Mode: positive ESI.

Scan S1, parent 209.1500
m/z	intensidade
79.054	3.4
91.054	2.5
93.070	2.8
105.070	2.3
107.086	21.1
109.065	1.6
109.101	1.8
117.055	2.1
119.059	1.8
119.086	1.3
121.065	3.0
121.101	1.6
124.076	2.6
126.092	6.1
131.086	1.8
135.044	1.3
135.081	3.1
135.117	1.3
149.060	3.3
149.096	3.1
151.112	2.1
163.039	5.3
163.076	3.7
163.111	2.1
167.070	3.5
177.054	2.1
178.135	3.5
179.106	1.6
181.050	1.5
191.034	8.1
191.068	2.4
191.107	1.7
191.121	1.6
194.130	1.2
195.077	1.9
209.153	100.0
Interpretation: Unknown. It comes off at 3.4 min.

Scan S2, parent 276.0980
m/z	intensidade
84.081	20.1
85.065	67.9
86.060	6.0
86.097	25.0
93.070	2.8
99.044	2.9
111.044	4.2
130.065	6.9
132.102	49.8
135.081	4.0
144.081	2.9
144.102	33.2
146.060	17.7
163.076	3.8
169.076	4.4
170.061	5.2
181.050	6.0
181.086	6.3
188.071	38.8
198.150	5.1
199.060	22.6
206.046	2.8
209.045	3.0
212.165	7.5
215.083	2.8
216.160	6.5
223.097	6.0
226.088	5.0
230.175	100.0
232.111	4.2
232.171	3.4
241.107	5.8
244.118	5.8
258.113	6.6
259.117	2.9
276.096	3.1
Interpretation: By mass alone: 144.102 C7H14NO2+, 132.102 C6H14NO2+, 86.097 C5H12N+, 85.065 C5H9O+, 84.081 C5H10N+. It comes off at 3.4 min.

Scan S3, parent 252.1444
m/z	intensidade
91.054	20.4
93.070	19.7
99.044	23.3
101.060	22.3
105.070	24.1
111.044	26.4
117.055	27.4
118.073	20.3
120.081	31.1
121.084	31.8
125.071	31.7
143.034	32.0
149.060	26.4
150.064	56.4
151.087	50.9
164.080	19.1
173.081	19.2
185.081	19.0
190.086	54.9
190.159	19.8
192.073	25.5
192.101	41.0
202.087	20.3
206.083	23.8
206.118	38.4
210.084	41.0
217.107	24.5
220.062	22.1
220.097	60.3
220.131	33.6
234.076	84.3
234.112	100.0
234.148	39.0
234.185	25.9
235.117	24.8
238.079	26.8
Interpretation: Precursor loses H2O + NH3 to 217.107. Composition C10H22NO6+; not identified further. This scan alone may not settle the call. It comes off at 3.4 min.

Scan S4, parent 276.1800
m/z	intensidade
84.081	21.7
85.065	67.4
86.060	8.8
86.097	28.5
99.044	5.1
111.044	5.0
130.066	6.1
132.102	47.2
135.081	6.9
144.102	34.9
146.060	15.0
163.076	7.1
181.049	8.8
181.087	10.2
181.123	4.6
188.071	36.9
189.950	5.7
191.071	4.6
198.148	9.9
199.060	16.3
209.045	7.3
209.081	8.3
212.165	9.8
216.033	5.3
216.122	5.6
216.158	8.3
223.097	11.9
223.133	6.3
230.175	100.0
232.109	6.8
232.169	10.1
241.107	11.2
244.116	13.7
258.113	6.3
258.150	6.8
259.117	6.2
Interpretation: Precursor loses CH2O2 to 230.175. Main product ions: 230.175 C12H24NO3+, 144.102 C7H14NO2+, 132.102 C6H14NO2+, 86.097 C5H12N+, 85.065 C5H9O+, 84.081 C5H10N+. Likely formula C13H25NO5 ([M+H]+, ion C13H26NO5+). Estimated probability 0.83. It comes off at 3.4 min.

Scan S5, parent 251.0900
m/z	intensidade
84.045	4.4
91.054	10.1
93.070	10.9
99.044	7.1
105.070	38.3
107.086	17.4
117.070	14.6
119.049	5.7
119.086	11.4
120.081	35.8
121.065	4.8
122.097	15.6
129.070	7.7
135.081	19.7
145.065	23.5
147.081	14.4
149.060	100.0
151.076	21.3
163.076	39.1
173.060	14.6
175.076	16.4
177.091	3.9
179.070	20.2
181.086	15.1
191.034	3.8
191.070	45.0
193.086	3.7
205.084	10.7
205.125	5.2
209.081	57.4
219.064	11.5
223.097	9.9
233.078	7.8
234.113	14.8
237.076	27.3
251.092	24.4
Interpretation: Precursor loses CH4O to 219.064, CH2O2 to 205.084. By mass alone: 135.081 C9H11O+, 120.081 C8H10N+, 117.070 C9H9+, 107.086 C8H11+, 105.070 C8H9+. It comes off at 3.5 min.

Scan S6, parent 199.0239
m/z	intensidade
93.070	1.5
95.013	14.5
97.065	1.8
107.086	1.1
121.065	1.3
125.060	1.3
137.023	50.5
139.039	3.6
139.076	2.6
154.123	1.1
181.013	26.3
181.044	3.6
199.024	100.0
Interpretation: Precursor loses H2O to 181.013. Assigned ions: 181.013 C8H5O5+, 137.023 C7H5O3+, 95.013 C5H3O2+. Likely formula C8H6O6 ([M+H]+, ion C8H7O6+). Estimated probability 0.86. It comes off at 3.5 min.

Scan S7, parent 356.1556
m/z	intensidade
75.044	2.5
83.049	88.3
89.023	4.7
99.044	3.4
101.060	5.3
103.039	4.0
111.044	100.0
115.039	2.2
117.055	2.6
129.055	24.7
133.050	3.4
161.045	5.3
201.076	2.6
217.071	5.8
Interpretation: Peaks explained: 111.044 C6H7O2+, 83.049 C5H7O+. Likely formula C13H22O10 ([M+NH4]+, ion C13H26NO10+). Estimated probability 0.88. It comes off at 3.5 min.

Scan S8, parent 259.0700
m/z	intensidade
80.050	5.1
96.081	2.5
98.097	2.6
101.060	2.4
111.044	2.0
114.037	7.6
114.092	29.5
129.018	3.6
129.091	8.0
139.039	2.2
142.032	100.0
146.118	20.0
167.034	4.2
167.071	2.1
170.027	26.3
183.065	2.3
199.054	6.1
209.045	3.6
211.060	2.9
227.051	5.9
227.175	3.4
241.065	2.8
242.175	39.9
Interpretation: By mass alone: 80.050 C5H6N+. It comes off at 3.5 min.

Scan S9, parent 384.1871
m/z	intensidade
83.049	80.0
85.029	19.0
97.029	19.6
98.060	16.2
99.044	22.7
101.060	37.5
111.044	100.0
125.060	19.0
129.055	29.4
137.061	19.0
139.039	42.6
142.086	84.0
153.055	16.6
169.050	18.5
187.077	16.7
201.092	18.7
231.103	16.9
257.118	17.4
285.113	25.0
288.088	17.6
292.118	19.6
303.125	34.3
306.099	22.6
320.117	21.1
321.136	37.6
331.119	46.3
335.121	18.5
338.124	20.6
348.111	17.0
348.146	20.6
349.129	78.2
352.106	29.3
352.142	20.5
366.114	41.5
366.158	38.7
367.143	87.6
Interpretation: By mass alone: 142.086 C7H12NO2+, 139.039 C7H7O3+, 111.044 C6H7O2+, 101.060 C5H9O2+, 83.049 C5H7O+. It comes off at 3.5 min.

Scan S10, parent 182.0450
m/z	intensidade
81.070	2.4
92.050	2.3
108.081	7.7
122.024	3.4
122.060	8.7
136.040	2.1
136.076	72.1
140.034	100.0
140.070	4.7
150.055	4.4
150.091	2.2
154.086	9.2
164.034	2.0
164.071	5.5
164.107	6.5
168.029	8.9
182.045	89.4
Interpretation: Precursor loses C2H2O to 140.034. Peaks explained: 168.029 C7H6NO4+, 140.034 C6H6NO3+. Tentatively COC(=O)c1cccc(C(=O)O)n1 (C8H7NO4, [M+H]+). Estimated probability 0.70. It comes off at 3.5 min.
Chance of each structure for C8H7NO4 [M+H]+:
  COC(=O)c1cccc(C(=O)O)n1 0.70
  none of these 0.30

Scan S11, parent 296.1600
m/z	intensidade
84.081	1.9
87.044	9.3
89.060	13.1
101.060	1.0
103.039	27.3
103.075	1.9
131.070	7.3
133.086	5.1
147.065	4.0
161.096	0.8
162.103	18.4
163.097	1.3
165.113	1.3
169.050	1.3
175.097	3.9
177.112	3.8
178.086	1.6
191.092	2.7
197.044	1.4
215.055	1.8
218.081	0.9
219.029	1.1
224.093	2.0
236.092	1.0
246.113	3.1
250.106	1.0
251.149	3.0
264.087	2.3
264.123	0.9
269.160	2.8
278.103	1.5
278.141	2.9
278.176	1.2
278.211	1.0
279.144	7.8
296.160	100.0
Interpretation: By mass alone: 162.103 C9H12N3+, 131.070 C6H11O3+, 103.039 C4H7O3+, 89.060 C4H9O2+, 87.044 C4H7O2+. It comes off at 3.6 min.

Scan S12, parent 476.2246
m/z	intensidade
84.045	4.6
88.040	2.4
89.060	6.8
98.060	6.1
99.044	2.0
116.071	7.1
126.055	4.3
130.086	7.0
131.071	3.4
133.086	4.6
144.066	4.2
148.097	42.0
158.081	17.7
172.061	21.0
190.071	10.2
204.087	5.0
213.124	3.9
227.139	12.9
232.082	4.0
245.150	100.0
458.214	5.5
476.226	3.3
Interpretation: By mass alone: 172.061 C7H10NO4+, 158.081 C7H12NO3+, 148.097 C6H14NO3+, 130.086 C6H12NO2+, 116.071 C5H10NO2+. Ranked ion formulas (unconfirmed): C20H34N3O10+, score 0.45. It comes off at 3.6 min.

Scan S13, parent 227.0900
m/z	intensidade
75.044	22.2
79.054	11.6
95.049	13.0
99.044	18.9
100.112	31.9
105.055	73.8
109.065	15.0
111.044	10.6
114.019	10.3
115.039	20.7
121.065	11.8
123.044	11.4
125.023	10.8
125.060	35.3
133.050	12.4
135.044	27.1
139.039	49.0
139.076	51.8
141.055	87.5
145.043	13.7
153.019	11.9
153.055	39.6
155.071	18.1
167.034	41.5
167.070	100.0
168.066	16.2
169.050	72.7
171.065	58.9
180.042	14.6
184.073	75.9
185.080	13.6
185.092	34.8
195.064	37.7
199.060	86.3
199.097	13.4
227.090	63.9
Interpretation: Precursor loses CH4O to 195.064, C2H2O to 185.080. By mass alone: 171.065 C8H11O4+, 169.050 C8H9O4+, 141.055 C7H9O3+, 139.039 C7H7O3+, 105.055 C4H9O3+. It comes off at 3.6 min.

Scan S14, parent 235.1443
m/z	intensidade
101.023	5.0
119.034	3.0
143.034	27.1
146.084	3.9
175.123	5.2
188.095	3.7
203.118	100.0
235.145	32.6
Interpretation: Precursor loses CH4O to 203.118. Fragment formulas: 203.118 C12H15N2O+, 175.123 C11H15N2+. Ion formula probably C13H19N2O2+. Estimated probability 0.55. It comes off at 3.6 min.

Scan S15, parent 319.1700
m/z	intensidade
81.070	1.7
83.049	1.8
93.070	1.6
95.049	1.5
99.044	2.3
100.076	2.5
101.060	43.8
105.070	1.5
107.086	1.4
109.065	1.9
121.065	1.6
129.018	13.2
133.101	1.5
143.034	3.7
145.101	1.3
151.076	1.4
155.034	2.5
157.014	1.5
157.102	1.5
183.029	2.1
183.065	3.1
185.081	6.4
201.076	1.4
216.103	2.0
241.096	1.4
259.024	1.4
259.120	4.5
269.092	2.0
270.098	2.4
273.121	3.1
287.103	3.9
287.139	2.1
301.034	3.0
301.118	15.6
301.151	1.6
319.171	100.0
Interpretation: By mass alone: 143.034 C6H7O4+, 129.018 C5H5O4+, 101.060 C5H9O2+, 100.076 C5H10NO+, 99.044 C5H7O2+. It comes off at 3.6 min.

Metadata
Source given for the study: environmental samples
MS platform: Q Exactive
Material: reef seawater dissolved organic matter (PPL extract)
Extract: solid-phase extraction (PPL)
Setting: coral reef, Moorea
Study: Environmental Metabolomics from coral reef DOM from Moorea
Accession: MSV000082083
